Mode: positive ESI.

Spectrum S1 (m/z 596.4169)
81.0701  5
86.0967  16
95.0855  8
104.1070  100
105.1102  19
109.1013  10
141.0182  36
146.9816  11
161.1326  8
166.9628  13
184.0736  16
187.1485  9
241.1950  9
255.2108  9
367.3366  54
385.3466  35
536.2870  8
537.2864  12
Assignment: Ion formula probably C33H58NO8+. A better scan would help confirm this. Confidence 0.69. RT 6.6 min.
Peaks:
  385.3466: C27H45O+
  367.3366: C27H43+
  255.2108: C19H27+
  241.1950: C18H25+
  187.1485: C14H19+
  184.0736: C9H12O4+•
  161.1326: C12H17+
  141.0182: C6H5O4+
  109.1013: C8H13+
  95.0855: C7H11+
  81.0701: C6H9+

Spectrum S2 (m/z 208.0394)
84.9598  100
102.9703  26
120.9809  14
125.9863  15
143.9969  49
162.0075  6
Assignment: Likely calcium adduct ion: CaC7H10N3O2+. Confidence 0.80. RT 6.6 min.

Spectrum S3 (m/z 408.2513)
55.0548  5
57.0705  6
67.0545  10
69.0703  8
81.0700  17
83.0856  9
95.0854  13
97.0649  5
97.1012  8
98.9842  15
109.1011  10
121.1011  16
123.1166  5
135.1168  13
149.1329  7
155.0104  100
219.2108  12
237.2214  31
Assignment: Low-mass fragments fit 149.1329 C11H17+, 135.1168 C10H15+, 123.1166 C9H15+, 121.1011 C9H13+, 109.1011 C8H13+, 97.1012 C7H13+, 97.0649 C6H9O+, 95.0854 C7H11+, 83.0856 C6H11+, 81.0700 C6H9+, 69.0703 C5H9+, 67.0545 C5H7+, 57.0705 C4H9+, 55.0548 C4H7+. Formula candidates: C19H39NO6P+ (100% of fragment height). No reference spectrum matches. RT 6.5 min.

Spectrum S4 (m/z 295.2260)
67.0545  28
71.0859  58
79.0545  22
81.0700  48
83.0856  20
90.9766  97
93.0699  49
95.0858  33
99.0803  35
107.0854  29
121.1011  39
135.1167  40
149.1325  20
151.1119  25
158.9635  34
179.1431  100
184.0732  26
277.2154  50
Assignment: Ion C18H31O3+, likely [M+H]+ of C18H30O3; structure open. Confidence 0.81. RT 6.5 min.
Peaks:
  277.2154: C18H29O2+ (H2O lost)
  179.1431: C12H19O+
  151.1119: C10H15O+
  149.1325: C11H17+
  135.1167: C10H15+
  121.1011: C9H13+
  107.0854: C8H11+
  99.0803: C6H11O+
  95.0858: C7H11+
  93.0699: C7H9+
  83.0856: C6H11+
  81.0700: C6H9+
  79.0545: C6H7+
  71.0859: C5H11+
  67.0545: C5H7+

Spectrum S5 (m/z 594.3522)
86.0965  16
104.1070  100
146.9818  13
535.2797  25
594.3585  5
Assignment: A weak lead: LPC 22:4, C30H54NO7P, [M+Na]+. Confidence 0.62. RT 6.5 min.
Peaks:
  594.3585: precursor
  535.2797: C27H45NaO7P+ (C3H9N lost)
  146.9818: C2H5NaO4P+
  104.1070: C5H14NO+
  86.0965: C5H12N+

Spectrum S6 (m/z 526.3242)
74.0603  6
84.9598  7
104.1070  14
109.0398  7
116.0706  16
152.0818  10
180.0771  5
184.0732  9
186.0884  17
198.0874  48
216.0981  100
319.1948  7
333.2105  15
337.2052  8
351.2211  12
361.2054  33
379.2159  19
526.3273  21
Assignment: Ion formula probably C26H50NNaO6P+. Another ion of the same compound would help confirm this. RT 6.5 min.

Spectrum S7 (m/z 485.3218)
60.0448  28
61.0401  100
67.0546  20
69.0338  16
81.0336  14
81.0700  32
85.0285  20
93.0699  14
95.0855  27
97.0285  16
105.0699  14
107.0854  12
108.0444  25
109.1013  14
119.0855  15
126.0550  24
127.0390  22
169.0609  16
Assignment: Low-mass fragments fit 169.0609 C7H9N2O3+, 127.0390 C6H7O3+, 126.0550 C6H8NO2+, 119.0855 C9H11+, 109.1013 C8H13+, 108.0444 C6H6NO+, 107.0854 C8H11+, 105.0699 C8H9+, 97.0285 C5H5O2+, 95.0855 C7H11+, 93.0699 C7H9+, 85.0285 C4H5O2+, 81.0700 C6H9+, 81.0336 C5H5O+, 69.0338 C4H5O+, 67.0546 C5H7+, 60.0448 C2H6NO+. Formula candidates: C25H45N2O7+ (96% of fragment height). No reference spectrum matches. RT 6.6 min.

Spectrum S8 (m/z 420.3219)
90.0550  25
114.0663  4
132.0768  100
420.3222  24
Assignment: Formula candidates: C24H42N3O3+ (88% of fragment height). If right, neutral C24H41N3O3, [M+H]+. Under C24H42N3O3+: main product ions: 132.0768 C4H10N3O2+, 114.0663 C4H8N3O+, 90.0550 C3H8NO2+. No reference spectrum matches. RT 6.5 min.
